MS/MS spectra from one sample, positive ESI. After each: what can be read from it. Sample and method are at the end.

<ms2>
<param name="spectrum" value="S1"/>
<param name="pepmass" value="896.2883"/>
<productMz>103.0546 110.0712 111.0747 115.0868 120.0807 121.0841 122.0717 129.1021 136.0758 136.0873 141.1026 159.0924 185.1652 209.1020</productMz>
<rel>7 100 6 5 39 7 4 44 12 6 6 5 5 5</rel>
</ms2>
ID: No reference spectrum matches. No confident formula. By mass alone: 136.0758 C8H10NO+, 129.1021 C6H13N2O+, 120.0807 C8H10N+, 110.0712 C5H8N3+. The spectrum may be mixed. Elutes at 16.4 min. CE 50.

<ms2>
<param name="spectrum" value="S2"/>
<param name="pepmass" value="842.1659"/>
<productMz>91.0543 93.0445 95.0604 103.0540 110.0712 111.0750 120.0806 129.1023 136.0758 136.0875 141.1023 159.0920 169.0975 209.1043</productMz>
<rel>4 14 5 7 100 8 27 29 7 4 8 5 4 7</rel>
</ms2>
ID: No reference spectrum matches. No confident formula. By mass alone: 141.1023 C7H13N2O+, 136.0758 C8H10NO+, 129.1023 C6H13N2O+, 120.0806 C8H10N+, 110.0712 C5H8N3+, 103.0540 C8H7+, 93.0445 C5H5N2+. The spectrum may be mixed. Elutes at 16.4 min. CE 50.

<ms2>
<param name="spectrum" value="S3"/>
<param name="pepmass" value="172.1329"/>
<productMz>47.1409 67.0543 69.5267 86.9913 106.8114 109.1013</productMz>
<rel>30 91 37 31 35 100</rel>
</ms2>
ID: Ion formula C9H18NO2+; adduct and structure open. Elutes at 16.4 min. CE 50.
Peak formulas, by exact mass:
  67.0543 C5H7+ (loss of C4H11NO2)
  109.1013 C8H13+ (loss of CH5NO2)

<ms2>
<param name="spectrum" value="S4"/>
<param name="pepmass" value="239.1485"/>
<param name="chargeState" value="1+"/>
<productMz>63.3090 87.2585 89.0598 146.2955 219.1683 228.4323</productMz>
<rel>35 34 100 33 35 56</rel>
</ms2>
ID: Ion formula C10H23O6+; adduct and structure open. This scan alone may not settle the call. Much of the strong signal is not assigned to this ion. Elutes at 16.4 min. CE 50.

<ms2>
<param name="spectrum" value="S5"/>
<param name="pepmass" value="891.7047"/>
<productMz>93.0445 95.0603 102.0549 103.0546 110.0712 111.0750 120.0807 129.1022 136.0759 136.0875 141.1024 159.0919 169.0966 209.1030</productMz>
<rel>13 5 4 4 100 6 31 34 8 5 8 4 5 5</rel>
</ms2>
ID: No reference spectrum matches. No confident formula. By mass alone: 169.0966 C8H13N2O2+, 141.1024 C7H13N2O+, 136.0759 C8H10NO+, 129.1022 C6H13N2O+, 120.0807 C8H10N+, 110.0712 C5H8N3+, 95.0603 C5H7N2+, 93.0445 C5H5N2+. The spectrum may be mixed. Elutes at 16.4 min. CE 50.

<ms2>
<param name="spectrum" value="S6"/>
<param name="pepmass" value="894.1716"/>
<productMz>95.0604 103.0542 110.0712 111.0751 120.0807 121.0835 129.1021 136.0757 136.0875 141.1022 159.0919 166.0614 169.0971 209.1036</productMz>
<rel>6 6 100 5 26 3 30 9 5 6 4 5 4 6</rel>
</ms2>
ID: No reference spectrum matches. No confident formula. By mass alone: 141.1022 C7H13N2O+, 136.0757 C8H10NO+, 129.1021 C6H13N2O+, 120.0807 C8H10N+, 110.0712 C5H8N3+, 103.0542 C8H7+, 95.0604 C5H7N2+. The spectrum may be mixed. Elutes at 16.4 min. CE 50.

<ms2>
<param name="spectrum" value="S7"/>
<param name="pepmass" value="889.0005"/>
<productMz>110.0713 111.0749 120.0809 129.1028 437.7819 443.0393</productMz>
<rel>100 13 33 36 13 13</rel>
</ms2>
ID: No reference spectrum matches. No confident formula. By mass alone: 120.0809 C8H10N+, 110.0713 C5H8N3+. The spectrum may be mixed. Elutes at 16.4 min. CE 50.

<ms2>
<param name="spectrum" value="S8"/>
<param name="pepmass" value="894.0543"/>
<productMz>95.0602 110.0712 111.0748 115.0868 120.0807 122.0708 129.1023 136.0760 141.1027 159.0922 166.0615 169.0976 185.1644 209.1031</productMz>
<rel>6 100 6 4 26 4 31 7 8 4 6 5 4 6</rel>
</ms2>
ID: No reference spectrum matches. No confident formula. By mass alone: 136.0760 C8H10NO+, 129.1023 C6H13N2O+, 120.0807 C8H10N+, 110.0712 C5H8N3+, 95.0602 C5H7N2+. The spectrum may be mixed. Elutes at 16.4 min. CE 50.

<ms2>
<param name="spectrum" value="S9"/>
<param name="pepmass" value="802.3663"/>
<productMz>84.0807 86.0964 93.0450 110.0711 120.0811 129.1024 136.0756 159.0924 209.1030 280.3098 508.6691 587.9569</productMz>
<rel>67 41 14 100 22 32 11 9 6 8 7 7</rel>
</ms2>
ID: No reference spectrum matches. No confident formula. By mass alone: 136.0756 C8H10NO+, 129.1024 C6H13N2O+, 120.0811 C8H10N+, 110.0711 C5H8N3+, 93.0450 C5H5N2+, 86.0964 C5H12N+, 84.0807 C5H10N+. The spectrum may be mixed. Elutes at 16.4 min. CE 50.

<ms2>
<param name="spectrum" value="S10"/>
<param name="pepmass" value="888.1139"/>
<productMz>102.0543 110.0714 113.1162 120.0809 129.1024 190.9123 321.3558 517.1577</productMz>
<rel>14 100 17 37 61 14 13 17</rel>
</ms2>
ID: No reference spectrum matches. No confident formula. By mass alone: 129.1024 C6H13N2O+, 120.0809 C8H10N+, 110.0714 C5H8N3+. The spectrum may be mixed. Elutes at 16.4 min. CE 50.

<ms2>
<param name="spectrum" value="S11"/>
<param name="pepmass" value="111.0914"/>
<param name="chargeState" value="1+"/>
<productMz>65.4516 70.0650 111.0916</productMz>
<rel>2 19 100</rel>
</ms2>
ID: Ion formula C6H11N2+; adduct and structure open. This scan alone may not settle the call. Elutes at 16.4 min. CE 50.
Peak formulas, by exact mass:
  70.0650 C4H8N+ (loss of C2H3N)
  111.0916 precursor

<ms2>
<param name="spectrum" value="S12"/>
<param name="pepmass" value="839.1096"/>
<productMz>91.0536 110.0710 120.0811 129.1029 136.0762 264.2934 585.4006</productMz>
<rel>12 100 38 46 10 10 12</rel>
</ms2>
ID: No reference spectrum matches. No confident formula. By mass alone: 120.0811 C8H10N+, 110.0710 C5H8N3+. The spectrum may be mixed. Elutes at 16.4 min. CE 50.

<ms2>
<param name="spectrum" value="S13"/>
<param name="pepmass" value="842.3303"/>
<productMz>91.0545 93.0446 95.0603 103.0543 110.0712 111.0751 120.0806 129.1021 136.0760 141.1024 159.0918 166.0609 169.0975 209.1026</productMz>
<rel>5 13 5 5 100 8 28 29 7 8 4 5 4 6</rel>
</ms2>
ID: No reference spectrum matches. No confident formula. By mass alone: 141.1024 C7H13N2O+, 136.0760 C8H10NO+, 129.1021 C6H13N2O+, 120.0806 C8H10N+, 110.0712 C5H8N3+, 93.0446 C5H5N2+. The spectrum may be mixed. Elutes at 16.4 min. CE 50.

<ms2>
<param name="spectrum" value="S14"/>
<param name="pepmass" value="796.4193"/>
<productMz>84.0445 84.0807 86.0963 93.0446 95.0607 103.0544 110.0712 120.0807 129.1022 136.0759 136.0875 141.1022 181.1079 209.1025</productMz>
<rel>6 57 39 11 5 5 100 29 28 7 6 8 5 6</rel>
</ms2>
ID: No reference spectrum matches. No confident formula. By mass alone: 141.1022 C7H13N2O+, 136.0759 C8H10NO+, 129.1022 C6H13N2O+, 120.0807 C8H10N+, 110.0712 C5H8N3+, 103.0544 C8H7+, 95.0607 C5H7N2+, 93.0446 C5H5N2+, 86.0963 C5H12N+, 84.0807 C5H10N+, 84.0445 C4H6NO+. The spectrum may be mixed. Elutes at 16.4 min. CE 50.

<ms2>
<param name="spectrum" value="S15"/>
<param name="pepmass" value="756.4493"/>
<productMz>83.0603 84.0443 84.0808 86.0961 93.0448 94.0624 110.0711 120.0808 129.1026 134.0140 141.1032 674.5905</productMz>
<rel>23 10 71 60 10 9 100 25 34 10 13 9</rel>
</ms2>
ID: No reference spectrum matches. No confident formula. By mass alone: 120.0808 C8H10N+, 110.0711 C5H8N3+, 93.0448 C5H5N2+, 86.0961 C5H12N+, 84.0808 C5H10N+, 84.0443 C4H6NO+, 83.0603 C4H7N2+. The spectrum may be mixed. Elutes at 16.4 min. CE 50.

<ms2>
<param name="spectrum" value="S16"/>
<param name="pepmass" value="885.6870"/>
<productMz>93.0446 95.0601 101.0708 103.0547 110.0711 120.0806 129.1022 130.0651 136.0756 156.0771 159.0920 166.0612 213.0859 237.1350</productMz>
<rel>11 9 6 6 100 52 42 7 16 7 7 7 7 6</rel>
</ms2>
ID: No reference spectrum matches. No confident formula. By mass alone: 136.0756 C8H10NO+, 130.0651 C9H8N+, 129.1022 C6H13N2O+, 120.0806 C8H10N+, 110.0711 C5H8N3+, 101.0708 C4H9N2O+, 95.0601 C5H7N2+, 93.0446 C5H5N2+. The spectrum may be mixed. Elutes at 16.4 min. CE 50.

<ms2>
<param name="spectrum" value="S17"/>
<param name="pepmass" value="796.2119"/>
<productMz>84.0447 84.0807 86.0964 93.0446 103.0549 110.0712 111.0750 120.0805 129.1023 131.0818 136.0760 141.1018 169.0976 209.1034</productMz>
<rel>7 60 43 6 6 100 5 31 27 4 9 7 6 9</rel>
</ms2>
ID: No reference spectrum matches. No confident formula. By mass alone: 141.1018 C7H13N2O+, 136.0760 C8H10NO+, 129.1023 C6H13N2O+, 120.0805 C8H10N+, 110.0712 C5H8N3+, 93.0446 C5H5N2+, 86.0964 C5H12N+, 84.0807 C5H10N+, 84.0447 C4H6NO+. The spectrum may be mixed. Elutes at 16.4 min. CE 50.

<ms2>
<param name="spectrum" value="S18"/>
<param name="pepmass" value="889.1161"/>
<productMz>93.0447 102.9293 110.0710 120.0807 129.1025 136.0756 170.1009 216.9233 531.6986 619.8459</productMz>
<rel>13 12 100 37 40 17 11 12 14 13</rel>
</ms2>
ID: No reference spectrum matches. No confident formula. By mass alone: 136.0756 C8H10NO+, 129.1025 C6H13N2O+, 120.0807 C8H10N+, 110.0710 C5H8N3+, 93.0447 C5H5N2+. The spectrum may be mixed. Elutes at 16.4 min. CE 50.

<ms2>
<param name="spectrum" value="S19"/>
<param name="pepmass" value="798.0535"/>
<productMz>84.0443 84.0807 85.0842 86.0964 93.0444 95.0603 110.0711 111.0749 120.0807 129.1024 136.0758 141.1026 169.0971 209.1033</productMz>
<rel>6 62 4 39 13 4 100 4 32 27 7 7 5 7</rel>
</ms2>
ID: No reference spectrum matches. No confident formula. By mass alone: 169.0971 C8H13N2O2+, 136.0758 C8H10NO+, 129.1024 C6H13N2O+, 120.0807 C8H10N+, 110.0711 C5H8N3+, 93.0444 C5H5N2+, 86.0964 C5H12N+, 84.0807 C5H10N+, 84.0443 C4H6NO+. The spectrum may be mixed. Elutes at 16.4 min. CE 50.

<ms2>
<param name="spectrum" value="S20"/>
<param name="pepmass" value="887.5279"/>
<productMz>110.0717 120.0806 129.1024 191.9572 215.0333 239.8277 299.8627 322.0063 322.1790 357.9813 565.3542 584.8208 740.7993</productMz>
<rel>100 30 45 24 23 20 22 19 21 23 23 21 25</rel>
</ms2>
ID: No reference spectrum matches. No confident formula. By mass alone: 129.1024 C6H13N2O+, 120.0806 C8H10N+. The spectrum may be mixed. Elutes at 16.4 min. CE 50.

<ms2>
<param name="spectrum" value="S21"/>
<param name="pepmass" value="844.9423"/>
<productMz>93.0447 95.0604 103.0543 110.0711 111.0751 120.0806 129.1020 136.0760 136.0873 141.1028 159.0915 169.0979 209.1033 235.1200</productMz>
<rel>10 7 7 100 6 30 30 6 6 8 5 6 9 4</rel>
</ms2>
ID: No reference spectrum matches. No confident formula. By mass alone: 159.0915 C10H11N2+, 129.1020 C6H13N2O+, 120.0806 C8H10N+, 110.0711 C5H8N3+, 103.0543 C8H7+, 95.0604 C5H7N2+, 93.0447 C5H5N2+. The spectrum may be mixed. Elutes at 16.4 min. CE 50.

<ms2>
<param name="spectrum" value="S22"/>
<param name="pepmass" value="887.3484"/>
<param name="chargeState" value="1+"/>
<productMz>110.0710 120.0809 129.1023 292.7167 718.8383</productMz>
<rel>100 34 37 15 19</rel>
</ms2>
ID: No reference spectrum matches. No confident formula. By mass alone: 129.1023 C6H13N2O+, 120.0809 C8H10N+, 110.0710 C5H8N3+. The spectrum may be mixed. Elutes at 16.4 min. CE 50.

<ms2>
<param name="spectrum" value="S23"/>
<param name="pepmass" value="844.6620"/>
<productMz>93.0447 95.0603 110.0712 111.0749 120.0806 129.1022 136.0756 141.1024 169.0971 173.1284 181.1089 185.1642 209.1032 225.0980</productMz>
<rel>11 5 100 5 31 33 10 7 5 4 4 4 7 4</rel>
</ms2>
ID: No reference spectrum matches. No confident formula. By mass alone: 141.1024 C7H13N2O+, 136.0756 C8H10NO+, 129.1022 C6H13N2O+, 120.0806 C8H10N+, 110.0712 C5H8N3+, 95.0603 C5H7N2+, 93.0447 C5H5N2+. The spectrum may be mixed. Elutes at 16.4 min. CE 50.

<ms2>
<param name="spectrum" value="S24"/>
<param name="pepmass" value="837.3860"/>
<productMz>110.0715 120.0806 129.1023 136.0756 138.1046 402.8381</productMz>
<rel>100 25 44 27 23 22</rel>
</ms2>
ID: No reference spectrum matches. No confident formula. By mass alone: 136.0756 C8H10NO+, 129.1023 C6H13N2O+, 120.0806 C8H10N+, 110.0715 C5H8N3+. The spectrum may be mixed. Elutes at 16.4 min. CE 50.

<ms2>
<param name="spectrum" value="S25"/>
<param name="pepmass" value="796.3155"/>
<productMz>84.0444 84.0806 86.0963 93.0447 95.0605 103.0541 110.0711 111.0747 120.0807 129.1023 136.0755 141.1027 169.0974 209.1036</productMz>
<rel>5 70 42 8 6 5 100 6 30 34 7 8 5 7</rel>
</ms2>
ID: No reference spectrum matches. No confident formula. By mass alone: 169.0974 C8H13N2O2+, 136.0755 C8H10NO+, 129.1023 C6H13N2O+, 120.0807 C8H10N+, 110.0711 C5H8N3+, 103.0541 C8H7+, 95.0605 C5H7N2+, 93.0447 C5H5N2+, 86.0963 C5H12N+, 84.0806 C5H10N+, 84.0444 C4H6NO+. The spectrum may be mixed. Elutes at 16.4 min. CE 50.

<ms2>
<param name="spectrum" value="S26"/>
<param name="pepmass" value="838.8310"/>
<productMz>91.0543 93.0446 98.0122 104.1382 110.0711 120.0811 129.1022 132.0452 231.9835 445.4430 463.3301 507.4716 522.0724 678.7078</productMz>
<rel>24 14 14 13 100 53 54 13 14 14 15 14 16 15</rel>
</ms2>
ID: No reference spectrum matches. No confident formula. By mass alone: 129.1022 C6H13N2O+, 120.0811 C8H10N+, 110.0711 C5H8N3+, 93.0446 C5H5N2+, 91.0543 C7H7+. The spectrum may be mixed. Elutes at 16.4 min. CE 50.

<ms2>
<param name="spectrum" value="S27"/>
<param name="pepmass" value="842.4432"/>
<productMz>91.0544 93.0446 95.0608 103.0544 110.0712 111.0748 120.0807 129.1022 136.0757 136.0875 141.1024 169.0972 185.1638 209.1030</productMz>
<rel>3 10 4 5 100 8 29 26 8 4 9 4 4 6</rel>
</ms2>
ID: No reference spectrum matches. No confident formula. By mass alone: 141.1024 C7H13N2O+, 136.0757 C8H10NO+, 129.1022 C6H13N2O+, 120.0807 C8H10N+, 110.0712 C5H8N3+, 93.0446 C5H5N2+. The spectrum may be mixed. Elutes at 16.4 min. CE 50.

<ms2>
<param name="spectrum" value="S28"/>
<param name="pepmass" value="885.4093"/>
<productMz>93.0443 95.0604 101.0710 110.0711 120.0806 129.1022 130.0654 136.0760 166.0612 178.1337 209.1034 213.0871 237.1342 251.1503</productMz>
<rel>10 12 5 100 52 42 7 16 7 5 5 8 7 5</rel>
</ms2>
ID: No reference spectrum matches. No confident formula. By mass alone: 136.0760 C8H10NO+, 130.0654 C9H8N+, 129.1022 C6H13N2O+, 120.0806 C8H10N+, 110.0711 C5H8N3+, 101.0710 C4H9N2O+, 95.0604 C5H7N2+, 93.0443 C5H5N2+. The spectrum may be mixed. Elutes at 16.4 min. CE 50.

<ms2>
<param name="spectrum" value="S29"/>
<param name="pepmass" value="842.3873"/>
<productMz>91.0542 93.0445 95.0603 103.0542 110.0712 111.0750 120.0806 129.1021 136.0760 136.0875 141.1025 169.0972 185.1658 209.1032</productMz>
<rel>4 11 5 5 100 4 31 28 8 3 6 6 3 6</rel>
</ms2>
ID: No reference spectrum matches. No confident formula. By mass alone: 169.0972 C8H13N2O2+, 141.1025 C7H13N2O+, 129.1021 C6H13N2O+, 120.0806 C8H10N+, 110.0712 C5H8N3+, 103.0542 C8H7+, 95.0603 C5H7N2+, 93.0445 C5H5N2+. The spectrum may be mixed. Elutes at 16.4 min. CE 50.

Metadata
Sample origin: Homo sapiens (uninfected)
Instrument: Thermo Orbitrap Exploris 240
This injection: dose: 41 µM; material: red blood cells; time: 12 h; health: uninfected; chromatography: HILIC; Atlantis Premier BEH Z-HILIC (100 x 2.1mm, 1.7um)
Dataset: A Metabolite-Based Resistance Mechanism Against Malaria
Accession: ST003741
